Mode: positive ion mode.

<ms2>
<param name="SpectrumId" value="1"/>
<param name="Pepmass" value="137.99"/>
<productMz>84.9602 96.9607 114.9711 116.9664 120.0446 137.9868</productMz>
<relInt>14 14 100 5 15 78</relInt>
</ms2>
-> Reads as inorganic or metal-containing ion. This scan alone may not settle the call. tR 133 s.

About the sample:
Source: Streptomyces albus
Instrument: Q Exactive
Preparation in this study: Grown on ISP2 agar 6 days; extracted with butanol or methanol; Q Exactive LC-MS/MS.
Strain: J1074
Medium: ISP2 agar
Time: 6 days
Study: Streptomyces albus J1074
Repository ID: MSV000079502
